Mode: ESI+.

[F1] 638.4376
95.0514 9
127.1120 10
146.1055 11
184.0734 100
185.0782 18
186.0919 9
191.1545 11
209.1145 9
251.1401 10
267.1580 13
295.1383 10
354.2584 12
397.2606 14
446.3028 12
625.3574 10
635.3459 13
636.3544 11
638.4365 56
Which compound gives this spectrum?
Tentatively the lipid PS O-26:0 (C32H64NO9P, [M+H]+). RT = 6.4 min.
Assigned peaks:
- 127.1120 C8H15O+
- 184.0734 C5H15NO4P+
- 186.0919 C12H12NO+
- 251.1401 C11H24O4P+
- 267.1580 C15H23O4+
- 446.3028 C23H45NO5P+
- 638.4365 C32H65NO9P+ precursor

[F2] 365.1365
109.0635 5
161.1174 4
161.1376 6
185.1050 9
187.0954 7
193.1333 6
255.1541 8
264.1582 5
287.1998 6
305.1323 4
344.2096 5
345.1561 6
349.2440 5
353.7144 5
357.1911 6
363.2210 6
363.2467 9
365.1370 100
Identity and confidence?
Composition C20H22NaO5+; not identified further. This ion alone may not settle the call. RT = 5.9 min

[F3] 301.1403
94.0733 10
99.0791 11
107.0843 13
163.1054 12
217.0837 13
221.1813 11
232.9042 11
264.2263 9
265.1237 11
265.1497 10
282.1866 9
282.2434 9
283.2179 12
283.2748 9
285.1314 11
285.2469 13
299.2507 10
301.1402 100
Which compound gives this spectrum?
Ion formula probably C16H22NaO4+. A better scan would help confirm this. RT = 6.3 min

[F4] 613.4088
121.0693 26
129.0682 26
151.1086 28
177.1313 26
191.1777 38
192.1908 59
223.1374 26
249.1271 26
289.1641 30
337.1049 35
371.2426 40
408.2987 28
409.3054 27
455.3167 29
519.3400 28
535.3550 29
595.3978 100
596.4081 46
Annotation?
Mass differences fit H2O to 595.3978. RT = 6.3 min

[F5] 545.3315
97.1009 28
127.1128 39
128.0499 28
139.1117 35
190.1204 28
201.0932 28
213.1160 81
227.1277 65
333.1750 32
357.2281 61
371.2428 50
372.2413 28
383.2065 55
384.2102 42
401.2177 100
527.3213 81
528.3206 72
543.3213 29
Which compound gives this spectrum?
Mass differences fit H2O to 527.3213. Fragments with one fitting formula: 97.1009 C7H13+. Ranked ion formulas (unconfirmed): C29H45N4O6+ (86% of fragment height); C27H50N2O7P+ (90% of fragment height); C27H46N4NaO6+ (86% of fragment height). RT = 6.2 min

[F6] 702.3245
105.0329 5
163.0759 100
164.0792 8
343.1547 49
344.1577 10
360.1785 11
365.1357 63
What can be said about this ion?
Ion formula probably C40H48NO10+. This ion alone may not settle the call. RT = 6.1 min.
Assigned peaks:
- 105.0329 C7H5O+
- 163.0759 C10H11O2+
- 343.1547 C20H23O5+

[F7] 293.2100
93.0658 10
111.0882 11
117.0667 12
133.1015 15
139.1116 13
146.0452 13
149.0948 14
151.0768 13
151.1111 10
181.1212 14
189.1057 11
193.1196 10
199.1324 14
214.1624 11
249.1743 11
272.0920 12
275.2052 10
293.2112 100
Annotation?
Ion formula probably C18H29O3+. RT = 5.7 min

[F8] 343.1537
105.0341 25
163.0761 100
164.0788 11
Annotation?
[M+H]+ of C20H22O5; best candidate, uncertain: Di(propylene glycol) dibenzoate, CC(COCC(C)OC(=O)c1ccccc1)OC(=O)c1ccccc1. RT = 6.1 min.
Ranked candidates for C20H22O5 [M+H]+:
- Di(propylene glycol) dibenzoate, CC(COCC(C)OC(=O)c1ccccc1)OC(=O)c1ccccc1 61%
- 2-(2-benzoyloxypropoxy)propyl benzoate, CC(COC(=O)c1ccccc1)OCC(C)OC(=O)c1ccccc1 11%
- 3-(3-benzoyloxypropoxy)propyl benzoate, O=C(OCCCOCCCOC(=O)c1ccccc1)c1ccccc1 10%
- 2-(1-benzoyloxypropan-2-yloxy)propyl benzoate, CC(COC(=O)c1ccccc1)OC(C)COC(=O)c1ccccc1 9%
- other 9%
Assigned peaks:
- 105.0341 C7H5O+
- 163.0761 C10H11O2+

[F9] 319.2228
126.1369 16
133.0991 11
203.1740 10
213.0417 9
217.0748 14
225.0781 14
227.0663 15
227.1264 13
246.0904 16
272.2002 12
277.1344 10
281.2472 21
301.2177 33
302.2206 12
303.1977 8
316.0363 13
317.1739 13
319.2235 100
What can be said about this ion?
Ion formula probably C20H31O3+. A better scan would help confirm this. Some main peaks are unassigned, so the spectrum may be mixed. RT = 5.9 min

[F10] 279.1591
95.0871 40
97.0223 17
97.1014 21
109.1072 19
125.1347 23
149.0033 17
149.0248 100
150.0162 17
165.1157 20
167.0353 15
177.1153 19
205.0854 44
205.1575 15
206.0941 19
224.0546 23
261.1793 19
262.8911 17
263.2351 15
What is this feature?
C16H23O4+; most likely C16H22O4 as [M+H]+. No structure assigned. RT = 6.3 min.
Ranked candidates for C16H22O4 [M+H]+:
- Dibutyl phthalate, CCCCOC(=O)c1ccccc1C(=O)OCCCC 19%
- di-sec-butyl phthalate, CCC(C)OC(=O)c1ccccc1C(=O)OC(C)CC 6%
- Octyl hydrogen phthalate, CCCCCCCCOC(=O)c1ccccc1C(=O)O 4%
- Diisobutyl phthalate, CC(C)COC(=O)c1ccccc1C(=O)OCC(C)C 4%
- other 67%
Assigned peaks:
- 95.0871 C7H11+
- 97.1014 C7H13+
- 149.0248 C8H5O3+
- 167.0353 C8H7O4+
- 205.0854 C12H13O3+ (C4H10O lost)
- 205.1575 C14H21O+ (C2H2O3 lost)

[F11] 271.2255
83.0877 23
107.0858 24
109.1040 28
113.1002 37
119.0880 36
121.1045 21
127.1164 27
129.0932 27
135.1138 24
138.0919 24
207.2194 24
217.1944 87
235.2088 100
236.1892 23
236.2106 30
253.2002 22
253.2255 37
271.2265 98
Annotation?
Ion formula probably C16H31O3+. A better scan would help confirm this. Some main peaks are unassigned, so the spectrum may be mixed. RT = 5.8 min

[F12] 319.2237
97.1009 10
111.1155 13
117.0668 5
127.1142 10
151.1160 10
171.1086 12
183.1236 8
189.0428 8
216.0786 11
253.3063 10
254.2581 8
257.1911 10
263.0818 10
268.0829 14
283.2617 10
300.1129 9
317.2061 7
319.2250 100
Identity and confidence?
Ion formula probably C20H31O3+. A better scan would help confirm this. RT = 6.3 min

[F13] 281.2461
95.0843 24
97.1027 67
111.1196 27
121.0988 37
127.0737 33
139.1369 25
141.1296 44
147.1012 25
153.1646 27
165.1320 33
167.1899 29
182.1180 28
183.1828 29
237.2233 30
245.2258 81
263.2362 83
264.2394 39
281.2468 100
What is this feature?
Composition C18H33O2+; not identified further. Some main peaks are unassigned, so the spectrum may be mixed. RT = 6.2 min

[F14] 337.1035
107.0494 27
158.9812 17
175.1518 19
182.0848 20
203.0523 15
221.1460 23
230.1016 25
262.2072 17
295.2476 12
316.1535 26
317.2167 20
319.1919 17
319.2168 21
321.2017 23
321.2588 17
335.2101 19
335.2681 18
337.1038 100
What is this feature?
Ion formula probably C18H18NaO5+. This ion alone may not settle the call. Some main peaks are unassigned, so the spectrum may be mixed. RT = 6.2 min

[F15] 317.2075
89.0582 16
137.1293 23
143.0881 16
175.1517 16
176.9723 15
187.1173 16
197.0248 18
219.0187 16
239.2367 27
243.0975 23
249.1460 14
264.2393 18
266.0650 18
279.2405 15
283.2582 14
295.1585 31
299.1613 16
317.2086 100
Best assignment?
Composition C18H30NaO3+; not identified further. This ion alone may not settle the call. Some main peaks are unassigned, so the spectrum may be mixed. RT = 6.0 min

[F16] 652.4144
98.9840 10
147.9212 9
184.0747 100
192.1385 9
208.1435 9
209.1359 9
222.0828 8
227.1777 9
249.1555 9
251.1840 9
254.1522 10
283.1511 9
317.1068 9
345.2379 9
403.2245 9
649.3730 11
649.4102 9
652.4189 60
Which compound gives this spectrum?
Ranked ion formulas (unconfirmed): C32H63NO10P+ (82% of fragment height); C34H58N3O9+ (81% of fragment height). Top candidate: [M+H]+ of C32H62NO10P. Assuming C32H63NO10P+: peaks explained: 403.2245 C20H36O6P+, 251.1840 C12H27O5+, 227.1777 C17H23+, 192.1385 C12H18NO+, 98.9840 H4O4P+. RT = 6.3 min

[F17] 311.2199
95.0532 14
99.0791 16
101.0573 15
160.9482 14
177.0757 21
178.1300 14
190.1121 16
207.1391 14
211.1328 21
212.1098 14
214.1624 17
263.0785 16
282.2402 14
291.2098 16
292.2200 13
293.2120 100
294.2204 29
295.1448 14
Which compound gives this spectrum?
Ion formula probably C18H31O4+. A better scan would help confirm this. Some main peaks are unassigned, so the spectrum may be mixed. RT = 5.7 min

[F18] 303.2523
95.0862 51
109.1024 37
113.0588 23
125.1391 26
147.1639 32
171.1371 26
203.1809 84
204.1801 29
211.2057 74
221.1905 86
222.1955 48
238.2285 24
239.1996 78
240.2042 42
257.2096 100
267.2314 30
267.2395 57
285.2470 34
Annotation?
Ion formula probably C17H35O4+. RT = 5.9 min.
Assigned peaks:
- 95.0862 C7H11+
- 109.1024 C8H13+
- 113.0588 C6H9O2+
- 171.1371 C10H19O2+
- 203.1809 C15H23+
- 211.2057 C14H27O+ (C3H8O3 lost)
- 221.1905 C15H25O+ (C2H10O3 lost)
- 239.1996 C15H27O2+ (C2H8O2 lost)
- 257.2096 C15H29O3+ (C2H6O lost)
- 267.2314 C17H31O2+ (2 H2O lost)

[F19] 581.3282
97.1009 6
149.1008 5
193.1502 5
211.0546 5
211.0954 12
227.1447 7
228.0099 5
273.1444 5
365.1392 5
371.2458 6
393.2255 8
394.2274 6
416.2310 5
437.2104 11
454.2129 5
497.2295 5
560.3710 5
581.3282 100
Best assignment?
Ion formula probably C29H50NaO10+. RT = 6.3 min.
Assigned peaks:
- 97.1009 C7H13+
- 227.1447 C16H19O+
- 273.1444 C15H22NaO3+
- 365.1392 C13H26NaO10+
- 371.2458 C20H35O6+
- 437.2104 C21H34NaO8+
- 581.3282 C29H50NaO10+ precursor

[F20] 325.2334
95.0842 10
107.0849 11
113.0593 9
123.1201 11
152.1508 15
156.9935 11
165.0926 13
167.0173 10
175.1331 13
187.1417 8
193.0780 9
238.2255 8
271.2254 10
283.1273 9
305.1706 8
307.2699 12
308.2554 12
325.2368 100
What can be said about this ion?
Ion formula probably C17H34NaO4+. This ion alone may not settle the call. RT = 5.9 min

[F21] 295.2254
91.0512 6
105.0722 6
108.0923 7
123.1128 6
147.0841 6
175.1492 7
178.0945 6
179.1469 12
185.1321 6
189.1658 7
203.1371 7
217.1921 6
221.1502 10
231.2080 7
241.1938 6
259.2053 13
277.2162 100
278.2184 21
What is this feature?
C18H31O3+; most likely C18H30O3 as [M+H]+. No structure assigned. RT = 6.1 min.
Ranked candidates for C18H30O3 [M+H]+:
- OPC-8, CCC=CCC1C(=O)CCC1CCCCCCCC(=O)O 15%
- other 85%
Assigned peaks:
- 175.1492 C13H19+
- 189.1658 C14H21+
- 241.1938 C18H25+ (3 H2O lost)
- 259.2053 C18H27O+ (2 H2O lost)
- 277.2162 C18H29O2+ (H2O lost)

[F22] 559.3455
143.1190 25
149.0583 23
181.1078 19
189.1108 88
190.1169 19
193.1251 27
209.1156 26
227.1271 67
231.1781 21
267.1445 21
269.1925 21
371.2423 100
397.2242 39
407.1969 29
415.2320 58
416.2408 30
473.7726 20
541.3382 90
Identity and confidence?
Ion formula probably C29H51O10+. RT = 6.3 min.
Assigned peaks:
- 149.0583 C9H9O2+
- 181.1078 C7H17O5+
- 189.1108 C9H17O4+
- 209.1156 C12H17O3+
- 227.1271 C12H19O4+
- 267.1445 C11H23O7+
- 269.1925 C19H25O+
- 371.2423 C20H35O6+
- 397.2242 C21H33O7+
- 415.2320 C21H35O8+
- 541.3382 C29H49O9+ (H2O lost)

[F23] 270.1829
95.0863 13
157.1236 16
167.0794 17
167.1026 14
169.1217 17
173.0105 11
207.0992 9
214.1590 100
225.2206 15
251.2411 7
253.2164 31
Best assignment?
Ion formula probably C18H24NO+. A better scan would help confirm this. RT = 6.4 min

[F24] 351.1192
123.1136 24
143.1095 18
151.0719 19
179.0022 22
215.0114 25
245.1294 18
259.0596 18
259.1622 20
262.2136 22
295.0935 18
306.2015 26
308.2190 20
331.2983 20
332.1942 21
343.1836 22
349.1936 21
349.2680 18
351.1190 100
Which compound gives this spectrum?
Ion formula probably C19H20NaO5+. This ion alone may not settle the call. Some main peaks are unassigned, so the spectrum may be mixed. RT = 5.7 min

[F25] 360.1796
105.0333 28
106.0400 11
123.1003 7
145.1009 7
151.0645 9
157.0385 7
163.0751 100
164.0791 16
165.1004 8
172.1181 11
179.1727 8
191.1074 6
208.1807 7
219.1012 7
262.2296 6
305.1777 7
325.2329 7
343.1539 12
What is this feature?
Ion formula probably C20H26NO5+. RT = 6.0 min.
Assigned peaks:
- 105.0333 C7H5O+
- 145.1009 C11H13+
- 163.0751 C10H11O2+
- 191.1074 C12H15O2+
- 219.1012 C13H15O3+
- 305.1777 C18H25O4+ (C2HNO lost)
- 343.1539 C20H23O5+ (NH3 lost)

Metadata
Acquired on: maXis
Run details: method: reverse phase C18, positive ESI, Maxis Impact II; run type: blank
Dataset: Lululemon clothes study
MassIVE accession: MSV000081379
